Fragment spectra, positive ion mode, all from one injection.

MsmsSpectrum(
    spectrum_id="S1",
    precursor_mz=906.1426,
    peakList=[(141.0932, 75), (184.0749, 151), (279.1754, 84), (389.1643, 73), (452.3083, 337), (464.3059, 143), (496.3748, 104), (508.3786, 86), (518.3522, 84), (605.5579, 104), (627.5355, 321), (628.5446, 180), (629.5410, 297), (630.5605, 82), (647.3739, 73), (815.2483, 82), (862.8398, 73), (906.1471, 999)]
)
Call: No confident match or formula. Eluted at 7.2 min.

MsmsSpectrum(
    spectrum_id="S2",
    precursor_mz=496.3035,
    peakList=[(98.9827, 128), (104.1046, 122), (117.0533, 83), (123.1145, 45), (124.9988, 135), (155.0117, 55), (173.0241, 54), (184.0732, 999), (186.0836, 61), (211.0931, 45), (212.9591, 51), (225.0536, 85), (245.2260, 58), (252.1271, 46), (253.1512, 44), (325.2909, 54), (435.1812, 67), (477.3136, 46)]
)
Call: Tentatively the lipid PC 15:0 (C23H46NO8P, [M+H]+). This scan alone may not settle the call. Eluted at 6.3 min.
Peak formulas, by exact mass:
  117.0533 C5H9O3+
  124.9988 C2H6O4P+
  245.2260 C18H29+

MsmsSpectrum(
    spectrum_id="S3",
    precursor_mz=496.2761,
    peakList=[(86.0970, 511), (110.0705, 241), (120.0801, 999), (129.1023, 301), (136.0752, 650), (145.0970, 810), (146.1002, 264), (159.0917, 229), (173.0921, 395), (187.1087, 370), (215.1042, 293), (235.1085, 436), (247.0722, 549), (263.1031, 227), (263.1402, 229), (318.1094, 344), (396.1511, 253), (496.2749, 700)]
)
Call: By mass alone: 173.0921 C7H13N2O3+, 159.0917 C10H11N2+, 145.0970 C6H13N2O2+, 136.0752 C8H10NO+, 129.1023 C6H13N2O+, 120.0801 C8H10N+, 110.0705 C5H8N3+. Eluted at 4.0 min.

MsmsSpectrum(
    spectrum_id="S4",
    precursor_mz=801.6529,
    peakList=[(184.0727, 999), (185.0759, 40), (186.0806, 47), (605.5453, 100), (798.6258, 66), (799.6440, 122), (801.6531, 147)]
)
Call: Tentatively the lipid PC O-38:2 (C46H90NO7P, [M+H]+). What was isolated is the M+1 isotope of that ion. Eluted at 7.8 min.

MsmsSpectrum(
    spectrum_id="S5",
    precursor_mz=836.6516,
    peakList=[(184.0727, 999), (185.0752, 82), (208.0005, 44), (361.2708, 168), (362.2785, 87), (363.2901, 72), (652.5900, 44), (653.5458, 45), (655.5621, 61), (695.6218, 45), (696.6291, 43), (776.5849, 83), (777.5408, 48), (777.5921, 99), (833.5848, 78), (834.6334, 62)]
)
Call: Ion formula probably C49H91NO7P+. Likely class: Glycerophospholipids. Eluted at 10.3 min.
Peak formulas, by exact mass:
  208.0005 C5H7NO6P+
  653.5458 C36H78O7P+
  655.5621 C43H75O4+
  696.6291 C46H82NO3+

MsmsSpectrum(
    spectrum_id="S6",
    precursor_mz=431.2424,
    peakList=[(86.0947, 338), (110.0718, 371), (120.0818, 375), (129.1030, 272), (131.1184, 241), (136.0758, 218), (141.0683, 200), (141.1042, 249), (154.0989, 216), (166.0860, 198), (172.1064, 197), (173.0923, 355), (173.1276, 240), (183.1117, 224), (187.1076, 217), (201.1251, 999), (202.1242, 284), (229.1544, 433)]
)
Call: By mass alone: 173.1276 C8H17N2O2+, 166.0860 C9H12NO2+, 136.0758 C8H10NO+. Eluted at 3.0 min.

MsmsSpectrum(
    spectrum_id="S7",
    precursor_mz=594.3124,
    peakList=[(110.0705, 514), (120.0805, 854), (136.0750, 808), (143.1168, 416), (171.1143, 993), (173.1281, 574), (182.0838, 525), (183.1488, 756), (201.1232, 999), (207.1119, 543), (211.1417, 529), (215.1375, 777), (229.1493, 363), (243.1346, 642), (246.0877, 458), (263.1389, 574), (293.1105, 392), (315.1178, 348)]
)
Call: By mass alone: 173.1281 C8H17N2O2+, 136.0750 C8H10NO+, 120.0805 C8H10N+, 110.0705 C5H8N3+. Eluted at 3.5 min.

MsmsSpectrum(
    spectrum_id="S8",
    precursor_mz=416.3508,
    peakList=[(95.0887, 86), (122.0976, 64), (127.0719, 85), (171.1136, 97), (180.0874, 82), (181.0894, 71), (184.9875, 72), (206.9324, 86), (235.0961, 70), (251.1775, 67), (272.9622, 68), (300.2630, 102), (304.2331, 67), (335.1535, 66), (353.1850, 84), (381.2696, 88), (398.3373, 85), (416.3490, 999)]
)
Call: Ion formula probably C27H46NO2+. Eluted at 9.3 min.

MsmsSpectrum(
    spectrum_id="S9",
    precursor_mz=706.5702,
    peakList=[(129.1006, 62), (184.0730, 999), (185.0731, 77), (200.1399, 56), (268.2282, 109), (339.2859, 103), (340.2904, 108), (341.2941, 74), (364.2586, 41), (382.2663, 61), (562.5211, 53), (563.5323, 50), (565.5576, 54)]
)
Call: Ion formula probably C39H81NO7P+. This scan alone may not settle the call. Eluted at 8.1 min.

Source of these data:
Organism: Homo sapiens
Acquired on: maXis
Preparation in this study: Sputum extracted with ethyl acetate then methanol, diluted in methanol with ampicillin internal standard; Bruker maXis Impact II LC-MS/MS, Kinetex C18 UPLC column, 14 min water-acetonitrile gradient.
Sample metadata: method: Bruker maXis Impact II, C18 reversed-phase LC-MS/MS; extract: ethyl acetate and methanol; clinical group: cystic fibrosis; material: sputum
Data set: Longitudinal CF Sputum Samples
